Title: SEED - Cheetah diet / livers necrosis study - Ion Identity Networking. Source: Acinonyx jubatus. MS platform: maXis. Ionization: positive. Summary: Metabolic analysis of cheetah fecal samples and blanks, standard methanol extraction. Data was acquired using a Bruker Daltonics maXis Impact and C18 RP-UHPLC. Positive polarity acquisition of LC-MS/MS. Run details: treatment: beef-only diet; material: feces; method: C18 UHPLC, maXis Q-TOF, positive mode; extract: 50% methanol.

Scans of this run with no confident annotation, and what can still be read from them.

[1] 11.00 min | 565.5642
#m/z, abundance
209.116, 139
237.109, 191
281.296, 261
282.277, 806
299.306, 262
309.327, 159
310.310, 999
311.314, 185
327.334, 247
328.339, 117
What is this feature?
[M+H]+ of C36H72N2O2; probably N-[2-(hexadecanoylamino)ethyl]octadecanamide, CCCCCCCCCCCCCCCCCC(=O)NCCNC(=O)CCCCCCCCCCCCCCC or a near isomer.
Ranked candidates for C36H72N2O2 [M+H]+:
N-[2-(hexadecanoylamino)ethyl]octadecanamide, CCCCCCCCCCCCCCCCCC(=O)NCCNC(=O)CCCCCCCCCCCCCCC, p=0.72
something else, p=0.28
Annotated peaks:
m/z 281.296 C18H37N2+
m/z 282.277 C18H36NO+
m/z 299.306 C18H39N2O+
m/z 309.327 C20H41N2+
m/z 310.310 C20H40NO+
m/z 327.334 C20H43N2O+

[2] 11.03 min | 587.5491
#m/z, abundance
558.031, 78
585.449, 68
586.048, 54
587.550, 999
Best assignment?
Composition C36H72N2NaO2+; not identified further. Another ion of the same compound would help confirm this.

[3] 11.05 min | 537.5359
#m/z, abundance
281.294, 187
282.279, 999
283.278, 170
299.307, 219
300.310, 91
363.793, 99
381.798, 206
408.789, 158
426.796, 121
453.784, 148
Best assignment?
Tentatively N-[2-(hexadecanoylamino)ethyl]hexadecanamide, CCCCCCCCCCCCCCCC(=O)NCCNC(=O)CCCCCCCCCCCCCCC or a related isomer (C34H68N2O2, [M+H]+).
Ranked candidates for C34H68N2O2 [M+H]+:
N-[2-(hexadecanoylamino)ethyl]hexadecanamide, CCCCCCCCCCCCCCCC(=O)NCCNC(=O)CCCCCCCCCCCCCCC, p=0.64
something else, p=0.36
Annotated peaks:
m/z 281.294 C18H37N2+
m/z 282.279 C18H36NO+
m/z 299.307 C18H39N2O+

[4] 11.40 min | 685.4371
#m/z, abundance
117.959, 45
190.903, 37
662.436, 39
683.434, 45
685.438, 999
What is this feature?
Composition C42H63NaO4P+; not identified further. Another ion of the same compound would help confirm this.

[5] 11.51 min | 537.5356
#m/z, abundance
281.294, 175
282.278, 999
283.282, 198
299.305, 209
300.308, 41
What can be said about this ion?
Tentatively N-[2-(hexadecanoylamino)ethyl]hexadecanamide, CCCCCCCCCCCCCCCC(=O)NCCNC(=O)CCCCCCCCCCCCCCC or a related isomer (C34H68N2O2, [M+H]+).
Ranked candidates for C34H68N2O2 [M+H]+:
N-[2-(hexadecanoylamino)ethyl]hexadecanamide, CCCCCCCCCCCCCCCC(=O)NCCNC(=O)CCCCCCCCCCCCCCC, p=0.68
something else, p=0.32
Annotated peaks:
m/z 281.294 C18H37N2+
m/z 282.278 C18H36NO+
m/z 299.305 C18H39N2O+

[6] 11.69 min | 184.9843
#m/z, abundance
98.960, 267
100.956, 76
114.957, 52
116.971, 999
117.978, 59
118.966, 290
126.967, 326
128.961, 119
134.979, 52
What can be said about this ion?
Likely inorganic or metal-containing ion.

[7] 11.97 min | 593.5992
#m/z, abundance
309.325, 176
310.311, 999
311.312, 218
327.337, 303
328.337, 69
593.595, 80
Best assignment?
[M+H]+ of C38H76N2O2; probably CCCCCCCCCCCCCCCCCC(=O)NCCNC(=O)CCCCCCCCCCCCCCCCC or a near isomer.
Ranked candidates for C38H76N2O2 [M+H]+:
CCCCCCCCCCCCCCCCCC(=O)NCCNC(=O)CCCCCCCCCCCCCCCCC, p=0.75
something else, p=0.25
Annotated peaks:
m/z 309.325 C20H41N2+
m/z 310.311 C20H40NO+
m/z 327.337 C20H43N2O+
m/z 593.595 C38H77N2O2+ precursor

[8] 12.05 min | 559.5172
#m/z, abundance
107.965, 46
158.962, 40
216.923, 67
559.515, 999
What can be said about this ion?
Likely inorganic or metal-containing ion.

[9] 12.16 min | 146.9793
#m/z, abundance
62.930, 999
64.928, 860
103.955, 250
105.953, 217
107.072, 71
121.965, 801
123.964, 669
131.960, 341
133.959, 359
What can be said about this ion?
Likely inorganic or metal-containing ion.

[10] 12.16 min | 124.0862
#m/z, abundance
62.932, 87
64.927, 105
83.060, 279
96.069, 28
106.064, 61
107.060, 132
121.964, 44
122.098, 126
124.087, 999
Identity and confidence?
Composition C6H10N3+; not identified further. A better scan would help confirm this.

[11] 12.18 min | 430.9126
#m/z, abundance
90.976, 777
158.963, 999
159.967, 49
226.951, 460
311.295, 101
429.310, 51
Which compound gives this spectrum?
Likely inorganic or metal-containing ion.

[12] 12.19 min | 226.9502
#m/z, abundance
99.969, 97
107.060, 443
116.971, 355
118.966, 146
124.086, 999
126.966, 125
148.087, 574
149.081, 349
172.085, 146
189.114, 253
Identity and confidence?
Likely inorganic or metal-containing ion. A better scan would help confirm this.

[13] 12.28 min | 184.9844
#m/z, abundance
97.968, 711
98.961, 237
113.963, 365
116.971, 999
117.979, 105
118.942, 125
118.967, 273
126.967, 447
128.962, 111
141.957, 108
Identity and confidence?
Likely inorganic or metal-containing ion.

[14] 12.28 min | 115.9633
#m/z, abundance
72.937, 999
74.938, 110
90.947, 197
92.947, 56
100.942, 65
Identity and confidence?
Likely inorganic or metal-containing ion.

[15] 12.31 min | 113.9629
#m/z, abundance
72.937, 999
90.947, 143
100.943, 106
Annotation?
Likely inorganic or metal-containing ion.

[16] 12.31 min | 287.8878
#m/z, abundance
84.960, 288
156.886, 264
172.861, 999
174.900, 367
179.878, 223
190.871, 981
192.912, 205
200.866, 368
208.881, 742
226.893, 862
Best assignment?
Likely inorganic or metal-containing ion.

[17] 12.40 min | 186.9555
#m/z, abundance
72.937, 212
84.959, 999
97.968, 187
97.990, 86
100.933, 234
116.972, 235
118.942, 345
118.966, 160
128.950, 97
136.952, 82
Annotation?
Likely inorganic or metal-containing ion.

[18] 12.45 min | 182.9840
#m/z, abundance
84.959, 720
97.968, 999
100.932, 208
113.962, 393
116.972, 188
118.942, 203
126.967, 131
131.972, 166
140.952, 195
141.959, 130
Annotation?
Likely inorganic or metal-containing ion.
